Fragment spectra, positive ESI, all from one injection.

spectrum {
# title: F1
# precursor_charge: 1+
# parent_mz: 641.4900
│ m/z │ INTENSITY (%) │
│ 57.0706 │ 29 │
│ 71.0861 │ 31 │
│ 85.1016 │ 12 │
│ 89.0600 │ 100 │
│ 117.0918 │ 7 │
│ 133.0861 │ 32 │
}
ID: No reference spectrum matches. Formula: undetermined. Low-mass fragments fit 117.0918 C6H13O2+, 89.0600 C4H9O2+, 85.1016 C6H13+, 71.0861 C5H11+, 57.0706 C4H9+. RT 7.0 min.

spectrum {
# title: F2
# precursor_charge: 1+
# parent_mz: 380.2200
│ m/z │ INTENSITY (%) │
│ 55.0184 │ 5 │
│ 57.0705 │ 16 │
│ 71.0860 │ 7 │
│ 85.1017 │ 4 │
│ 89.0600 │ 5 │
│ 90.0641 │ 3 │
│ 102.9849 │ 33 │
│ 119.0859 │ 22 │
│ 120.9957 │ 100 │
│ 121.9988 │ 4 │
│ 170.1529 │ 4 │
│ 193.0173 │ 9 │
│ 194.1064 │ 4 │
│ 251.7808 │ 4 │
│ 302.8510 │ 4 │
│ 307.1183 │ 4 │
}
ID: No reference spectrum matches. Formula: undetermined. Low-mass fragments fit 119.0859 C9H11+, 71.0860 C5H11+, 57.0705 C4H9+, 55.0184 C3H3O+. RT 7.0 min.

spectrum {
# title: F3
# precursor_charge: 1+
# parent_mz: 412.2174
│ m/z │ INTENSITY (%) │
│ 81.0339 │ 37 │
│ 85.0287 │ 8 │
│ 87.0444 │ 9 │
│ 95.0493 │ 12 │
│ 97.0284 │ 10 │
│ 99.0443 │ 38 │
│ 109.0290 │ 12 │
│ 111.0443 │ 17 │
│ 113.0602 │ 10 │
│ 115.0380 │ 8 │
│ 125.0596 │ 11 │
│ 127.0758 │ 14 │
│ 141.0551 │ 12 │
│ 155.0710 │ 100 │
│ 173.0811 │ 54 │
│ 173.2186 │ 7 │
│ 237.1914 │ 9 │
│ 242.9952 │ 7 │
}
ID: Likely formula C17H30O10 ([M+NH4]+, ion C17H34NO10+). RT 5.7 min.
Peak assignments: 81.0339 = C5H5O+ | 85.0287 = C4H5O2+ | 87.0444 = C4H7O2+ | 95.0493 = C6H7O+ | 97.0284 = C5H5O2+ | 99.0443 = C5H7O2+ | 109.0290 = C6H5O2+ | 111.0443 = C6H7O2+ | 113.0602 = C6H9O2+ | 125.0596 = C7H9O2+ | 127.0758 = C7H11O2+ | 141.0551 = C7H9O3+ | 155.0710 = C8H11O3+ | 173.0811 = C8H13O4+

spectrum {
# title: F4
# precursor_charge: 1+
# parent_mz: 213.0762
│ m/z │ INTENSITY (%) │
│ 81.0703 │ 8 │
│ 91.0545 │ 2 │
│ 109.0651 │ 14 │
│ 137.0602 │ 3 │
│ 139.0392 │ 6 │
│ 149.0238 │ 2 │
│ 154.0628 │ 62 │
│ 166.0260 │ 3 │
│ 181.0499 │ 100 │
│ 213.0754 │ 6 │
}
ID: [M+H]+ of C10H12O5; a weak lead is Methyl syringate, COC(=O)c1cc(OC)c(O)c(OC)c1 or something close to it. Likely class: Benzene and substituted derivatives. RT 3.8 min.
Peak assignments: 81.0703 = C6H9+ | 109.0651 = C7H9O+ | 139.0392 = C7H7O3+ (C3H6O2 lost) | 154.0628 = C8H10O3+• | 181.0499 = C9H9O4+ (CH4O lost) | 213.0754 = C10H13O5+ precursor
Possible structures for C10H12O5 [M+H]+ (probability): Methyl syringate, COC(=O)c1cc(OC)c(O)c(OC)c1, p=42% | methyl 3,4-dihydroxy-5-methoxy-2-methylbenzoate, COC(=O)c1cc(OC)c(O)c(O)c1C, p=4% | other, p=54%

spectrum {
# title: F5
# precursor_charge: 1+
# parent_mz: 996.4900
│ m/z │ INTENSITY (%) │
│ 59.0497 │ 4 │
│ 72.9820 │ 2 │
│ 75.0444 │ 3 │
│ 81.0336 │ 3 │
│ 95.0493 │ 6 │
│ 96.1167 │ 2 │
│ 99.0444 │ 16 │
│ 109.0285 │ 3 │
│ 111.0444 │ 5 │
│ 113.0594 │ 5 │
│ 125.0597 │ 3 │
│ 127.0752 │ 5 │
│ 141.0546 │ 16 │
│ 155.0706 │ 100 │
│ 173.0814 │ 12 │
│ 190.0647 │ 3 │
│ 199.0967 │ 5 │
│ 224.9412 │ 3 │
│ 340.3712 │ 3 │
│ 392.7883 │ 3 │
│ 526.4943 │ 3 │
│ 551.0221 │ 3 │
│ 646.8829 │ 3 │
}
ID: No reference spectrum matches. Formula: undetermined. Low-mass fragments fit 155.0706 C8H11O3+, 99.0444 C5H7O2+, 95.0493 C6H7O+. RT 5.1 min.

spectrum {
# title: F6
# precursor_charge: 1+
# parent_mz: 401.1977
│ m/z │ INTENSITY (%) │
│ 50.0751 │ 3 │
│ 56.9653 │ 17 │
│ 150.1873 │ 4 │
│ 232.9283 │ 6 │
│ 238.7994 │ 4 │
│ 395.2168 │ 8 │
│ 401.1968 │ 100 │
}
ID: Tentative composition C18H34NaO6S+. Another ion of the same compound would help confirm this. RT 7.0 min.

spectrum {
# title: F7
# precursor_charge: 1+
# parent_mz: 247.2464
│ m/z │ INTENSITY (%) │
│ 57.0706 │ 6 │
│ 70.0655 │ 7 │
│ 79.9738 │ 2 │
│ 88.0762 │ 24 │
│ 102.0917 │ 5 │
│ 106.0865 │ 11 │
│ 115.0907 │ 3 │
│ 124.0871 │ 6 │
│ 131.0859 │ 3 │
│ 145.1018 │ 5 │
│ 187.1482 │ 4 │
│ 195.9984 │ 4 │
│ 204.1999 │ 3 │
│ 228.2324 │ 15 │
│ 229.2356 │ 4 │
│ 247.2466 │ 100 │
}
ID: Tentative composition C14H32NO2+. What was isolated is the M+1 isotope of that ion. RT 4.3 min.

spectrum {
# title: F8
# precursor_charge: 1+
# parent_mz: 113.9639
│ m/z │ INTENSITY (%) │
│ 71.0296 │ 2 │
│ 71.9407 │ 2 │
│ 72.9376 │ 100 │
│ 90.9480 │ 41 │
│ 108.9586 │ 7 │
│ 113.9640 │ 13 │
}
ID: Reads as iron adduct ion (FeC2H4NO+). RT 7.2 min.

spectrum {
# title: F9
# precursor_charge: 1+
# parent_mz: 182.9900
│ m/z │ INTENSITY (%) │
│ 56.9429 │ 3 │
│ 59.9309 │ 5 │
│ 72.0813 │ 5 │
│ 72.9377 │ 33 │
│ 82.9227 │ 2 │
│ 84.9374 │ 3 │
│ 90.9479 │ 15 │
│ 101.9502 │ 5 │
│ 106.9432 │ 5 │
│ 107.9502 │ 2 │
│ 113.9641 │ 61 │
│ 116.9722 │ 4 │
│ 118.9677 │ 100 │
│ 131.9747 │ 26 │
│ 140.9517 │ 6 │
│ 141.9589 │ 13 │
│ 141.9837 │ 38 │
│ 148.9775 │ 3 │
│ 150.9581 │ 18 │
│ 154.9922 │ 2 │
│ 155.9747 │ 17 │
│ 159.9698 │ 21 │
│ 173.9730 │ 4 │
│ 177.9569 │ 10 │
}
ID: Likely inorganic or metal-containing ion. RT 7.4 min.

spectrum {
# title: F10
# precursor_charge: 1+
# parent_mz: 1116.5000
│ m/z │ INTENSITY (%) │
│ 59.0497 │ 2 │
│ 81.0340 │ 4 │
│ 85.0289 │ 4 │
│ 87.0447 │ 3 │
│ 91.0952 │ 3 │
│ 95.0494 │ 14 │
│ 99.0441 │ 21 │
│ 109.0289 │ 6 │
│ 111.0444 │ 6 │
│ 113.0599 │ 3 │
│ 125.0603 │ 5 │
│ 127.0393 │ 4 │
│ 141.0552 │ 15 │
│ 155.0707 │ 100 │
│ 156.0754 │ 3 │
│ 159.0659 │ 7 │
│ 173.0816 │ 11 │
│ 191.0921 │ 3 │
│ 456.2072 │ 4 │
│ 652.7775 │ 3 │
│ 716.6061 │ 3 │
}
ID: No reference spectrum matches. Formula: undetermined. Low-mass fragments fit 155.0707 C8H11O3+, 141.0552 C7H9O3+, 111.0444 C6H7O2+, 109.0289 C6H5O2+, 95.0494 C6H7O+. RT 5.3 min.

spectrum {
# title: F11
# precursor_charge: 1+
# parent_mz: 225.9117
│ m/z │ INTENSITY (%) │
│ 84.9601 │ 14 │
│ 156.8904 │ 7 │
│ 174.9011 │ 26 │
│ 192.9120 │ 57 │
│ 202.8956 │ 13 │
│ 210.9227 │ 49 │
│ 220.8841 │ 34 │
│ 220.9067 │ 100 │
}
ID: Likely inorganic or metal-containing ion. RT 12.1 min.

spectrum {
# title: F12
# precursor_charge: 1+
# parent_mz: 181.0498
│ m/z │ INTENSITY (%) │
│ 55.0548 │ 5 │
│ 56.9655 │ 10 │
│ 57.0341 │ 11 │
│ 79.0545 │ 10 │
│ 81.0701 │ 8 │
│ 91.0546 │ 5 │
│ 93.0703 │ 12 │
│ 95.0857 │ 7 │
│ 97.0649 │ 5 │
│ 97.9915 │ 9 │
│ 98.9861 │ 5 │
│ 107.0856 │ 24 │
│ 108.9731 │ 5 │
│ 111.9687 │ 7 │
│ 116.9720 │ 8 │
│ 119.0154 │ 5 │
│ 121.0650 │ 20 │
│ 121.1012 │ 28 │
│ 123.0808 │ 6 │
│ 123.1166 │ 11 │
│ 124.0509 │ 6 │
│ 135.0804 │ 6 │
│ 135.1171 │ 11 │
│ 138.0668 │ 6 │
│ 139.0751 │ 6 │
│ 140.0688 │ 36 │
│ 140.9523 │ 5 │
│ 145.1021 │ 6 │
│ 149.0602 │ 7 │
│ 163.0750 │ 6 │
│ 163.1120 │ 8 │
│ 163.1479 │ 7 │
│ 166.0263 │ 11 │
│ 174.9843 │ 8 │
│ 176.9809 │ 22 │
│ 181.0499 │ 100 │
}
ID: Tentative composition C9H9O4+. RT 3.9 min.

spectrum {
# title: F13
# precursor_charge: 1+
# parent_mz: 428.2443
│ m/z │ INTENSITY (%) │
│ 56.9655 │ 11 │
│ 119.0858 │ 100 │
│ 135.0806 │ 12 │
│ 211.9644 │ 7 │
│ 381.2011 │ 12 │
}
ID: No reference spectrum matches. Ranked ion formulas (unconfirmed): C25H34NO5+ (score 0.29, explains 59%). Low-mass fragments fit 119.0858 C9H11+. RT 6.6 min.

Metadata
Source: Homo sapiens
Instrument: Q Exactive
Study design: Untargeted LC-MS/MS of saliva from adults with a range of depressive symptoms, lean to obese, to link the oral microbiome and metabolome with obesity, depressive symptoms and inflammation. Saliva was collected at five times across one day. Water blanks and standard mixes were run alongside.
Run details: time: 16:00 h; material: saliva; extract: 80% methanol
Study: SEED - Saliva Dataset
Accession: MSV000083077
